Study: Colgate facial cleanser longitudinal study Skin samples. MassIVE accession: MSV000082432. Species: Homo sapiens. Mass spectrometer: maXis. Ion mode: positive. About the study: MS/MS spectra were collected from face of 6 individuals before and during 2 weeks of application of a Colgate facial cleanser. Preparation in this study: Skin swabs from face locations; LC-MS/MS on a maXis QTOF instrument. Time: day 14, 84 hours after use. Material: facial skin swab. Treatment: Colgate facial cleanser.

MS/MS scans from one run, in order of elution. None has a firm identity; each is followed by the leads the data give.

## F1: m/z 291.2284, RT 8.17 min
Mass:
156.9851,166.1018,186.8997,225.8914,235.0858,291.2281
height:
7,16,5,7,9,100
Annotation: Best ion formula, uncertain: C17H32NaO2+. Another ion of the same compound would help confirm this.

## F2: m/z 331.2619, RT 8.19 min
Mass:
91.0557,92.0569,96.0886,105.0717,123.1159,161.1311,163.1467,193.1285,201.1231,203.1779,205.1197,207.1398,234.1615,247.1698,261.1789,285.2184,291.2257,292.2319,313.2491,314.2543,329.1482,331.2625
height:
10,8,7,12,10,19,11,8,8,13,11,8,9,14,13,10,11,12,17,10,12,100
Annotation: The ion is C22H35O2+.

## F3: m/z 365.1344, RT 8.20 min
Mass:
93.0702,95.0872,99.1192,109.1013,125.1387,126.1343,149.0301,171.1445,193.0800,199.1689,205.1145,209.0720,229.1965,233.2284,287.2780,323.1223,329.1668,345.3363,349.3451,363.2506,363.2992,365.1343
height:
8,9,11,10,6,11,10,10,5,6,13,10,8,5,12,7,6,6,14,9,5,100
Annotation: Best ion formula, uncertain: C20H22NaO5+. A better scan would help confirm this.

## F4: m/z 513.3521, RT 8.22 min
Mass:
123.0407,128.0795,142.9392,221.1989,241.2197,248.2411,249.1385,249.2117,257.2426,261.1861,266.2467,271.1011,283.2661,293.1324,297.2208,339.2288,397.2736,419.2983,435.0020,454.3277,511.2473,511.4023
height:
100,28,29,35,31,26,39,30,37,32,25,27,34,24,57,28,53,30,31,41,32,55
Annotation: Best ion formula, uncertain: C32H49O5+. A better scan would help confirm this. Some main peaks are unassigned, so the spectrum may be mixed.

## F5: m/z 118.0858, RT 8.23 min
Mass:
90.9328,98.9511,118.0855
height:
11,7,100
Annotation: Best ion formula, uncertain: C5H12NO2+.

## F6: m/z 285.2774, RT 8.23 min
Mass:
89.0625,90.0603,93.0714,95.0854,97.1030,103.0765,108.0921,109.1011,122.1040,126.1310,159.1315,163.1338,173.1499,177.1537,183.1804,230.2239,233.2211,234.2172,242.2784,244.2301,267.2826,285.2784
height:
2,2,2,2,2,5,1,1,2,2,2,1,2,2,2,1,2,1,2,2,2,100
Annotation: Best ion formula, uncertain: C18H37O2+.

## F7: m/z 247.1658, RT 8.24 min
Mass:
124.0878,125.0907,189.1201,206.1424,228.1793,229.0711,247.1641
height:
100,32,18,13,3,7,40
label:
C6H10N3+,-,-,-,-,-,C12H19N6+ precursor
Annotation: The ion is C12H19N6+. A better scan would help confirm this. Confidence 0.97.

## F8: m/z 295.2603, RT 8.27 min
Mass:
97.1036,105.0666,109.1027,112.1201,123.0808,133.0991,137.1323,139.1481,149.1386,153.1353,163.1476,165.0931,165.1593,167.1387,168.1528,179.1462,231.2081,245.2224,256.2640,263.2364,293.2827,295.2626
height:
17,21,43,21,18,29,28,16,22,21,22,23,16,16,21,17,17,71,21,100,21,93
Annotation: The ion is C19H35O2+. A better scan would help confirm this. Some main peaks are unassigned, so the spectrum may be mixed.
